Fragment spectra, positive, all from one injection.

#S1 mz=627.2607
very strong, > 60 %	126.0221 [C2H8NO3S+] 333.2213
strong, 25–60 %	315.2104 321.2211 351.2322 458.2366 464.2472 476.2470 494.2567 [C22H40NO11+]
medium, 5–25 %	208.0645 [C7H14NO4S+]
What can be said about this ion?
Likely formula C26H43NO11S2 ([M+NH4]+, ion C26H47N2O11S2+). Confidence 0.81. RT = 1.7 min

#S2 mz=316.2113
very strong, > 60 %	102.0915 [C5H12NO+]
strong, 25–60 %	149.0600 [C9H9O2+] 194.0575 197.0810 209.0811 316.2118 [C16H30NO5+ (precursor)]
medium, 5–25 %	123.1169 [C9H15+] 167.0704 [C9H11O3+] 255.1205 263.0914
Best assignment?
Likely formula C16H29NO5 ([M+H]+, ion C16H30NO5+). A better scan would help confirm this. Confidence 0.91. RT = 1.7 min.
Structure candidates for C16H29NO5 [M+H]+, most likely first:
COC(=O)CCC(=O)OCCN1C(C)(C)CC(O)CC1(C)C, p=0.40
C=C(CC(=O)OC)OOCCN1C(C)(C)CC(O)CC1(C)C, p=0.04
something else, p=0.56

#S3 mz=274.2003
very strong, > 60 %	95.0491 [C6H7O+] 99.0440 [C5H7O2+] 153.0913
strong, 25–60 %	74.0604 109.0648 [C7H9O+] 111.0803 [C7H11O+] 123.0802 [C8H11O+] 211.1335 [C12H19O3+] 221.1178 239.1273
Best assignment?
Ion formula probably C14H28NO4+. A better scan would help confirm this. Confidence 0.89. RT = 1.7 min

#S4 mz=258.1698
very strong, > 60 %	85.0650 [C5H9O+] 139.0754 [C8H11O2+] 217.0386
strong, 25–60 %	99.0443 [C5H7O2+] 109.0649 [C7H9O+] 121.0650 [C8H9O+] 149.0965 [C10H13O+] 167.0702 167.1072 [C10H15O2+] 241.1070
Identity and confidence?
Likely formula C13H20O4 ([M+NH4]+, ion C13H24NO4+). A better scan would help confirm this. Confidence 0.86. RT = 1.6 min.
Structure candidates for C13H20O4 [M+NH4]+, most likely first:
CC(=O)CC1CCC2OC3CC2(COC3C)O1, p=0.05
something else, p=0.95

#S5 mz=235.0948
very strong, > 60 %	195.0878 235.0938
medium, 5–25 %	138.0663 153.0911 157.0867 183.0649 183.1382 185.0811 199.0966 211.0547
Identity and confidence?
Ion formula probably C11H16NaO4+. A better scan would help confirm this. RT = 1.6 min

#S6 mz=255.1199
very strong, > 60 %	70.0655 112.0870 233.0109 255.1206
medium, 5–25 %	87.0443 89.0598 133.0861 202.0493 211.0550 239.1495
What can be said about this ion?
Fragments with one fitting formula: 89.0598 C4H9O2+, 87.0443 C4H7O2+. Possible markers: 89.0598 (polyethylene glycol unit). RT = 1.6 min

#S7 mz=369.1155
very strong, > 60 %	145.0862 [C7H13O3+] 369.1134 [C15H22NaO9+ (precursor)]
medium, 5–25 %	71.0496 [C4H7O+] 127.0752 [C7H11O2+] 137.0599 [C8H9O2+] 140.0679 167.0704 [C9H11O3+] 205.0970 278.1361 351.1812
Annotation?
Ion formula probably C15H22NaO9+. Confidence 0.51. RT = 1.7 min.
Structure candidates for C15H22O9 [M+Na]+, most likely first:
COc1cc(COC2OC(CO)C(O)C(O)C2O)cc(OC)c1O, p=0.18
something else, p=0.82

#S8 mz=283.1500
very strong, > 60 %	283.1511 [C13H24NaO5+ (precursor)]
medium, 5–25 %	89.0599 [C4H9O2+] 114.0663 133.0860 [C6H13O3+] 239.1491
weak, ≤ 5 %	73.0288 [C3H5O2+] 177.1118 [C8H17O4+] 225.1102 [C10H18NaO4+] 241.1410 [C11H22NaO4+] 265.1394 [C13H22NaO4+]
What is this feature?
Likely formula C13H24O5 ([M+Na]+, ion C13H24NaO5+). A better scan would help confirm this. Confidence 0.75. RT = 1.7 min

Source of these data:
Organism or sample type: Homo sapiens
Instrument: Q Exactive
Extract: ethanol-water (9:1)
Material: feces
Method: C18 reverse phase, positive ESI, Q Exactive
Time: day 3
